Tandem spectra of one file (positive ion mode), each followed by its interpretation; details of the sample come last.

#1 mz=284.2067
89.060;100 C4H9O2+,103.038;8 C4H7O3+,107.070;9 C4H11O3+,133.086;92 C6H13O3+,147.066;2,151.097;10 C6H15O4+,177.112;9,195.123;11 C8H19O5+ (C4H11NO lost),238.108;2,239.149;41 C10H23O6+ (C2H7N lost),266.176;2
ID: [M+NH4]+ of C12H26O6; best candidate, uncertain: 3,6,9,12,15-Pentaoxaheptadecan-1-ol, CCOCCOCCOCCOCCOCCO. Likely class: Organooxygen compounds. Estimated probability 0.54. RT 2.6 min.
Ranked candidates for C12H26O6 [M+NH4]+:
- 3,6,9,12,15-Pentaoxaheptadecan-1-ol, CCOCCOCCOCCOCCOCCO (54%)
- something else (46%)

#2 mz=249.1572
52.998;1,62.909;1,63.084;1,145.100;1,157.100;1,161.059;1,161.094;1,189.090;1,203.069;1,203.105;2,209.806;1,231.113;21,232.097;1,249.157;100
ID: Ion formula C12H22N2NaO2+; adduct and structure open. Another ion of the same compound would help confirm this. RT 2.6 min.

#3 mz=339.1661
94.110;3,153.066;4 C7H9N2O2+,154.097;5 C7H12N3O+,209.054;4,226.082;94 C9H12N3O4+,227.843;3,236.066;6 C10H10N3O4+,249.170;6 C13H21N4O+ (C2H2O4 lost),250.155;5 C13H20N3O2+ (C2H3NO3 lost),267.181;24 C13H23N4O2+ (C2O3 lost),277.165;26 C14H21N4O2+ (CH2O3 lost),293.112;5 C14H17N2O5+ (CH6N2 lost),293.159;7,295.176;6 C14H23N4O3+ (CO2 lost),303.093;5,321.104;7,321.152;19,339.165;100 precursor
ID: Best ion formula, uncertain: C15H23N4O5+. The call may need more than this one scan. Estimated probability 0.57. RT 2.8 min.

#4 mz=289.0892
157.083;1 C6H14NaO3+,187.076;1,231.084;18 C8H16NaO6+ (C2H2O2 lost),271.071;2,289.089;100 precursor
ID: Best ion formula, uncertain: C10H18NaO8+. Estimated probability 0.87. RT 2.9 min.

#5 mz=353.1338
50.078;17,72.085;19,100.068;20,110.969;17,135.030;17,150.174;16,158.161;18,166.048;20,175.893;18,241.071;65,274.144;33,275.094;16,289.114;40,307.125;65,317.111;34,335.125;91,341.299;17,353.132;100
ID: Best ion formula, uncertain: C16H21N2O7+. The call may need more than this one scan. RT 3.0 min.

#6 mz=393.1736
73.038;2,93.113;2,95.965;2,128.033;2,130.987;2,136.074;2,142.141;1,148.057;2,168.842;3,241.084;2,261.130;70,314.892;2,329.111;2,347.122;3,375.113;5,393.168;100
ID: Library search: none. Formula candidates: C22H25N4OS+ (score 0.09, explains 39%). RT 3.1 min.

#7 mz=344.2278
58.916;5,75.972;5,87.044;100 C4H7O2+,88.039;5,89.059;5 C4H9O2+,102.055;9,123.044;5 C7H7O2+,131.070;9 C6H11O3+,175.096;9 C8H15O4+,189.869;5,247.146;5
ID: C14H34NO8+; most likely C14H30O8 as [M+NH4]+. No structure assigned. Estimated probability 0.75. RT 3.2 min.
Ranked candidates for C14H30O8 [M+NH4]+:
- heptaethylene glycol, OCCOCCOCCOCCOCCOCCOCCO (23%)
- something else (77%)

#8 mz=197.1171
56.956;6,107.085;24 C8H11+ (C3H6O3 lost),118.866;6,120.046;7,121.064;7 C8H9O+ (C3H8O2 lost),133.101;28 C10H13+ (CH2O2 + H2O lost),135.116;50 C10H15+ (CH2O3 lost),141.069;12,151.074;11,151.111;10 C10H15O+ (CH2O2 lost),155.085;12,161.096;40 C11H13O+ (2 H2O lost),169.100;17,179.082;12,179.106;100 C11H15O2+ (H2O lost),185.038;7,187.053;13,197.116;75 precursor
ID: Tentatively Loliolide, CC1(C)CC(O)CC2(C)OC(=O)C=C12 or a related isomer (C11H16O3, [M+H]+). Estimated probability 0.53. RT 3.2 min.
Ranked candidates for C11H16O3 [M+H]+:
- Loliolide, CC1(C)CC(O)CC2(C)OC(=O)C=C12 (41%)
- something else (59%)

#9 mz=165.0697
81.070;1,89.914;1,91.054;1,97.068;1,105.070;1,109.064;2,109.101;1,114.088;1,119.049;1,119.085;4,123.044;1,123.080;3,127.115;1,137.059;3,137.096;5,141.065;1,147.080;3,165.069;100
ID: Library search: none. No confident formula. RT 3.4 min.

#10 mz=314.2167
61.992;5,73.058;7,89.059;100 C4H9O2+,103.038;10 C4H7O3+,107.070;5 C4H11O3+,133.086;80 C6H13O3+,135.147;6,177.111;10,182.048;6,187.865;5,198.965;5,217.090;5,248.717;6,250.105;9,268.095;5,283.175;11 C12H27O7+ (CH5N lost),293.065;5,305.152;6
ID: C13H32NO7+; most likely C13H28O7 as [M+NH4]+. No structure assigned. This scan alone may not settle the call. Estimated probability 0.78. RT 3.7 min.
Ranked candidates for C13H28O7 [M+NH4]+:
- hexaethylene glycol monomethyl ether, COCCOCCOCCOCCOCCOCCO (35%)
- something else (65%)

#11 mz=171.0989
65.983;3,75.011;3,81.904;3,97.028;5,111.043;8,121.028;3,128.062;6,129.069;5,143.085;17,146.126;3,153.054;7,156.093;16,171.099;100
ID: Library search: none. No confident formula. Small ions: 111.043 C6H7O2+. RT 3.7 min.

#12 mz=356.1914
64.043;5,70.023;4,87.044;17 C4H7O2+,103.039;100 C4H7O3+,103.075;16 C5H11O2+,111.014;6,133.086;6 C6H13O3+,147.066;16 C6H11O4+,163.097;12 C7H15O4+,338.123;15,338.158;6
ID: Best ion formula, uncertain: C14H30NO9+. Estimated probability 0.61. RT 4.0 min.
Ranked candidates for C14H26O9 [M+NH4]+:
- CCOC(=O)COCCOCCOCCOCCOCC(=O)O (22%)
- COC(=O)CCOCCOCCOCCOCCOCC(=O)O (9%)
- COC(=O)COCCOCCOCCOCCOCC(=O)OC (8%)
- O=CCOCCOCCOCCOCCOCCOCC(=O)O (in silico) (3%)
- something else (58%)

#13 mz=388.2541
57.928;4,87.044;100 C4H7O2+,89.059;18 C4H9O2+,113.059;8 C6H9O2+,128.020;4,131.070;26 C6H11O3+,133.085;8,172.096;8 C8H14NO3+,178.085;4,182.835;3,201.156;4,219.212;4,249.155;4,275.092;6,279.087;4,304.905;4,350.993;4,352.102;4
ID: Likely Octaethylene glycol, OCCOCCOCCOCCOCCOCCOCCOCCO (C16H34O9, [M+NH4]+). Likely class: Organooxygen compounds. This scan alone may not settle the call. Estimated probability 0.85. RT 4.0 min.
Ranked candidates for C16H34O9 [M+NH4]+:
- Octaethylene glycol, OCCOCCOCCOCCOCCOCCOCCOCCO (85%)
- something else (15%)

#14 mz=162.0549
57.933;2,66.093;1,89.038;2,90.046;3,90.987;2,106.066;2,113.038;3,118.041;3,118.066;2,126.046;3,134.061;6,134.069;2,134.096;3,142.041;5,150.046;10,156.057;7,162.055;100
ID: Ion formula C9H8NO2+; adduct and structure open. This scan alone may not settle the call. RT 4.0 min.

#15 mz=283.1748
81.898;3,89.059;100 C4H9O2+,106.061;3,107.070;10 C4H11O3+,133.086;45 C6H13O3+,149.060;3,154.896;4,155.105;4,209.096;5,222.900;4,237.050;6,237.072;4,265.121;7,265.159;4,283.171;8
ID: Likely Hexaethylene glycol, OCCOCCOCCOCCOCCOCCO (C12H26O7, [M+H]+). Likely class: Organooxygen compounds. Estimated probability 0.72. RT 4.4 min.
Ranked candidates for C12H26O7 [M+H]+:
- Hexaethylene glycol, OCCOCCOCCOCCOCCOCCO (72%)
- something else (28%)

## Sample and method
Source given for the study: environmental samples
MS platform: Q Exactive
Preparation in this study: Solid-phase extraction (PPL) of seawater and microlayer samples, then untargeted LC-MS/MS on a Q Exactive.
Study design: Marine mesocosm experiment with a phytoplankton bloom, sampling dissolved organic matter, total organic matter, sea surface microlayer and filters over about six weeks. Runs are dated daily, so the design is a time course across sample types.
Material: sea surface microlayer
Setting: seaspray mesocosm
Extract: solid-phase extraction (PPL)
Data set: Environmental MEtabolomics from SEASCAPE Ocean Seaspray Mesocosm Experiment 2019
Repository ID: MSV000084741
